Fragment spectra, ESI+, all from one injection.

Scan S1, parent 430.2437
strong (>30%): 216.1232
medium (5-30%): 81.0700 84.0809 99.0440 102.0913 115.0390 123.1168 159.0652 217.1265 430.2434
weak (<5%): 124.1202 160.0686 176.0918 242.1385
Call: Likely COC(=O)CCC(=O)OCCN1C(C)(C)CC(OC(=O)CCC(=O)OC)CC1(C)C (C21H35NO8, [M+H]+). Class: Carboxylic acids and derivatives. (p = 0.78). Elutes at 2.6 min.
Peak formulas, by exact mass: 81.0700: C6H9+; 84.0809: C5H10N+ tetrahydropyridinium (piperidine type); 99.0440: C5H7O2+; 102.0913: C5H12NO+; 115.0390: C5H7O3+ (*C(=O)CCC(=O)OC); 159.0652: C7H11O4+ (*CCOC(=O)CCC(=O)OC); 176.0918: C7H14NO4+; 216.1232: C10H18NO4+; 242.1385: C12H20NO4+ (loss of C9H16O4); 430.2434: C21H36NO8+ (precursor)
Ranked candidates for C21H35NO8 [M+H]+: COC(=O)CCC(=O)OCCN1C(C)(C)CC(OC(=O)CCC(=O)OC)CC1(C)C 78%; not listed 22%

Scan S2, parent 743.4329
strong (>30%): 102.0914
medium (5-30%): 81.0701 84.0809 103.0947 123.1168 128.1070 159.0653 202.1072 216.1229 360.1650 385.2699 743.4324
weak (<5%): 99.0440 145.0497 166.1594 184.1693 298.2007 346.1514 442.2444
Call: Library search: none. Candidate ion formulas, none certain: C37H63N2O13+, score 0.12. Low-mass fragments fit 159.0653 C7H11O4+, 128.1070 C7H14NO+, 102.0914 C5H12NO+, 84.0809 C5H10N+, 81.0701 C6H9+. Elutes at 2.6 min.

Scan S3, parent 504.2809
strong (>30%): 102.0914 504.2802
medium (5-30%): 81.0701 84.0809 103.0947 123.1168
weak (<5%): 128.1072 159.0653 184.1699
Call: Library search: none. Candidate ion formulas, none certain: C24H42NO10+, score 0.70. Under C24H42NO10+: main product ions: 159.0653 C7H11O4+, 81.0701 C6H9+. Elutes at 2.6 min.

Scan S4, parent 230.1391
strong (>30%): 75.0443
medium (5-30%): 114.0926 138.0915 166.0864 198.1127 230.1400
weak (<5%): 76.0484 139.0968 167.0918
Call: C11H20NO4+; most likely C11H19NO4 as [M+H]+. No structure assigned. (p = 0.76). Elutes at 2.7 min.
Peak formulas, by exact mass: 75.0443: C3H7O2+ (loss of C8H13NO2); 138.0915: C8H12NO+ (loss of C3H8O3); 166.0864: C9H12NO2+ (loss of C2H8O2); 198.1127: C10H16NO3+ (loss of CH4O); 230.1400: C11H20NO4+ (precursor)

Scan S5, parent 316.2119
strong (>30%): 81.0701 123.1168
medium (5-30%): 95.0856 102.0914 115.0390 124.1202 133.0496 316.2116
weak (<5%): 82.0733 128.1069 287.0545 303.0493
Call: C16H30NO5+; most likely C16H29NO5 as [M+H]+. No structure assigned. Class: Fatty Acyls. (p = 0.87). Elutes at 2.7 min.
Peak formulas, by exact mass: 81.0701: C6H9+; 95.0856: C7H11+; 102.0914: C5H12NO+; 115.0390: C5H7O3+; 133.0496: C5H9O4+ (loss of C11H21NO); 316.2116: C16H30NO5+ (precursor)
Ranked candidates for C16H29NO5 [M+H]+: COC(=O)CCC(=O)OC1CC(C)(C)N(CCO)C(C)(C)C1 (in silico) 16%; COC(=O)CCC(=O)OCCN1C(C)(C)CC(O)CC1(C)C 6%; not listed 78%

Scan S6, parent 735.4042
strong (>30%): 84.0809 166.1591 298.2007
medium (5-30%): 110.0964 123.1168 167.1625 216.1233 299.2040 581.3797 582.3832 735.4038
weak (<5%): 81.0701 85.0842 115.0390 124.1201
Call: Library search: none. No confident formula. Low-mass fragments fit 166.1591 C11H20N+, 110.0964 C7H12N+, 84.0809 C5H10N+. Elutes at 2.7 min.

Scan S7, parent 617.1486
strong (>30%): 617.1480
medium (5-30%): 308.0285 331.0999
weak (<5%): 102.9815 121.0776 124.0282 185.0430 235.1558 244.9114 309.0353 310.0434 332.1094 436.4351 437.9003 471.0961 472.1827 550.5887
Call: [M+Na]+ of C27H30O15; probably 2''-O-rhamnosylisoorietin, CC1OC(OC2C(c3c(O)cc4oc(-c5ccc(O)c(O)c5)cc(=O)c4c3O)OC(CO)C(O)C2O)C(O)C(O)C1O or a near isomer. A better scan would help confirm this. (p = 0.79). Elutes at 2.7 min.
Peak formulas, by exact mass: 185.0430: C6H10NaO5+; 308.0285: C15H9NaO6+•; 331.0999: C12H20NaO9+; 617.1480: C27H30NaO15+ (precursor)
Ranked candidates for C27H30O15 [M+Na]+: 2''-O-rhamnosylisoorietin, CC1OC(OC2C(c3c(O)cc4oc(-c5ccc(O)c(O)c5)cc(=O)c4c3O)OC(CO)C(O)C2O)C(O)C(O)C1O 29%; Orientin 2''-O-rhamnoside, CC1OC(OC2C(c3c(O)cc(O)c4c(=O)cc(-c5ccc(O)c(O)c5)oc34)OC(CO)C(O)C2O)C(O)C(O)C1O 3%; not listed 68%

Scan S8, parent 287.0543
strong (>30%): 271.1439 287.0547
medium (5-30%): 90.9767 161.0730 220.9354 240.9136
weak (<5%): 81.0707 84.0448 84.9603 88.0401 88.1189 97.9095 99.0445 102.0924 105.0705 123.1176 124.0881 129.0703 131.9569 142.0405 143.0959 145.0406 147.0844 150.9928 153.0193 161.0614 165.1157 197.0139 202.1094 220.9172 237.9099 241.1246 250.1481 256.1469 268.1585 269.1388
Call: Best ion formula, uncertain: C15H11O6+. A better scan would help confirm this. Elutes at 2.7 min.

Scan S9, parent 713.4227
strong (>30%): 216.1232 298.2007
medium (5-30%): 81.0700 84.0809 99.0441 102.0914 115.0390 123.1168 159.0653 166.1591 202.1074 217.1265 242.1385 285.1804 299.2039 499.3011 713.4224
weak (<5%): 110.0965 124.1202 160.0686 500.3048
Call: Best ion formula, uncertain: C36H61N2O12+. (p = 0.67). Elutes at 2.7 min.
Peak formulas, by exact mass: 81.0700: C6H9+; 84.0809: C5H10N+; 99.0441: C5H7O2+; 102.0914: C5H12NO+; 115.0390: C5H7O3+; 159.0653: C7H11O4+; 166.1591: C11H20N+; 202.1074: C9H16NO4+; 216.1232: C10H18NO4+; 242.1385: C12H20NO4+; 285.1804: C14H25N2O4+; 298.2007: C16H28NO4+; 499.3011: C25H43N2O8+; 713.4224: C36H61N2O12+ (precursor)

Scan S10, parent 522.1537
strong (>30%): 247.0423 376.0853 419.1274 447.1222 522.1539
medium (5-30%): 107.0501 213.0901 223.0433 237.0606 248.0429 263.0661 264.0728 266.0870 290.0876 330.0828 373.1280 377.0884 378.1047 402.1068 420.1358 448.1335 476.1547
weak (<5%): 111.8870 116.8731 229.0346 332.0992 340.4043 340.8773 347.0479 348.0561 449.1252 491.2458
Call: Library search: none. Candidate ion formulas, none certain: C23H28N3O9S+, score 0.27. Neutral losses: C2H5NO2 to 447.1222. Elutes at 2.7 min.

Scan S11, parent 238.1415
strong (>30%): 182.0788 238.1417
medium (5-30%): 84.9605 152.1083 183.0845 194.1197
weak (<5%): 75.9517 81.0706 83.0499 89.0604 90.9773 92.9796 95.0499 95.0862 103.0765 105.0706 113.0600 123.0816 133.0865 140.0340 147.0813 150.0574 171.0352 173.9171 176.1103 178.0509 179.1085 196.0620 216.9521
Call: Best ion formula, uncertain: C11H21NNaO3+. (p = 0.59). Elutes at 2.7 min.
Peak formulas, by exact mass: 81.0706: C6H9+ (loss of C5H12NNaO3); 105.0706: C8H9+ (loss of C3H12NNaO3); 182.0788: C7H13NNaO3+ (loss of C4H8); 238.1417: C11H21NNaO3+ (precursor)
Ranked candidates for C11H21NO3 [M+Na]+: CC(C)(C)OC(=O)N1CCCC(CO)C1 10%; tert-butyl 4-(hydroxymethyl)piperidine-1-carboxylate, CC(C)(C)OC(=O)N1CCC(CO)CC1 7%; tert-butyl 2-(hydroxymethyl)piperidine-1-carboxylate, CC(C)(C)OC(=O)N1CCCCC1CO 4%; not listed 79%

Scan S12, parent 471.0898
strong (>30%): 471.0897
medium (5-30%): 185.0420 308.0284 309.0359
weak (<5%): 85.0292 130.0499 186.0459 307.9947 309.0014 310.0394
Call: [M+Na]+ of C21H20O11; probably Kaempferol-3-O-glucoside, O=c1c(OC2OC(CO)C(O)C(O)C2O)c(-c2ccc(O)cc2)oc2cc(O)cc(O)c12 or a near isomer. Class: Flavonoids. (p = 0.82). Elutes at 2.7 min.
Peak formulas, by exact mass: 185.0420: C6H10NaO5+; 308.0284: C15H9NaO6+•; 309.0359: C15H10NaO6+ (loss of C6H10O5); 471.0897: C21H20NaO11+ (precursor)
Ranked candidates for C21H20O11 [M+Na]+: Kaempferol-3-O-glucoside, O=c1c(OC2OC(CO)C(O)C(O)C2O)c(-c2ccc(O)cc2)oc2cc(O)cc(O)c12 82%; kaempferol 3-O-glucofuranoside, O=c1c(OC2OC(C(O)CO)C(O)C2O)c(-c2ccc(O)cc2)oc2cc(O)cc(O)c12 4%; not listed 14%

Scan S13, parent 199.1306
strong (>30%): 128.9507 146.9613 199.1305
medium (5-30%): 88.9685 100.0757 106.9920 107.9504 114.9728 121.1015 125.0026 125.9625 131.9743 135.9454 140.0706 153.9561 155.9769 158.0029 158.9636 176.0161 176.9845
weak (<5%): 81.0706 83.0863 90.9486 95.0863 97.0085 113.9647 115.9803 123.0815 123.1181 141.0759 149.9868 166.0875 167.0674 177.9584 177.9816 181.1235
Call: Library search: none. No confident formula. Low-mass fragments fit 140.0706 C7H10NO2+. Elutes at 2.8 min.

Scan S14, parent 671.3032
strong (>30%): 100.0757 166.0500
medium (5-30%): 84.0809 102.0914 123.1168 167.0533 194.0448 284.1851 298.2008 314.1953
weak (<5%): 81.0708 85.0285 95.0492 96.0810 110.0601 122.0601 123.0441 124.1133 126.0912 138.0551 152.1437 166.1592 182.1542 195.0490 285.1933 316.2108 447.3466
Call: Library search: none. Candidate ion formulas, none certain: C31H47N2O14+, score 0.17. Low-mass fragments fit 102.0914 C5H12NO+, 100.0757 C5H10NO+, 84.0809 C5H10N+. Elutes at 2.8 min.

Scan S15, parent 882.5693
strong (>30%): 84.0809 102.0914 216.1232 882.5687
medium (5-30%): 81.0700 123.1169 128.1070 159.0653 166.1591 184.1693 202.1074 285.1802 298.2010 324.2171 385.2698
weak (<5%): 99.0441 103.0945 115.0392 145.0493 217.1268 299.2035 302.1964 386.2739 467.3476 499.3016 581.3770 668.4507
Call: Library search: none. No confident formula. Low-mass fragments fit 166.1591 C11H20N+, 128.1070 C7H14NO+, 102.0914 C5H12NO+, 84.0809 C5H10N+, 81.0700 C6H9+. Elutes at 2.8 min.

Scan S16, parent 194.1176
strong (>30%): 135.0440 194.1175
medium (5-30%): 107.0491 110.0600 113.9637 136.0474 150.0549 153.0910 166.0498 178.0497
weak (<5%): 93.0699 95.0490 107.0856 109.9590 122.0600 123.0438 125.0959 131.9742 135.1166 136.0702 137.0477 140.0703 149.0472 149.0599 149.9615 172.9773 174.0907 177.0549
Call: C11H16NO2+; most likely C11H15NO2 as [M+H]+. No structure assigned. (p = 0.72). Elutes at 2.8 min.
Peak formulas, by exact mass: 95.0490: C6H7O+ (loss of C5H9NO); 107.0491: C7H7O+ (loss of C4H9NO); 110.0600: C6H8NO+ (loss of C5H8O); 135.0440: C8H7O2+ (loss of C3H9N); 150.0549: C8H8NO2+ (loss of C3H8); 153.0910: C9H13O2+ (loss of C2H3N); 194.1175: C11H16NO2+ (precursor)

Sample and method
Organism: Zea mays with Bacillus subtilis
Mass spectrometer: Q-Exactive
Preparation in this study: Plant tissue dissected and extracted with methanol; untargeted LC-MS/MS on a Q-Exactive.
Extract: methanol
Treatment: Bacillus subtilis inoculation
Material: corn plant tissue
Title: Corn-Bacillus Interaction V
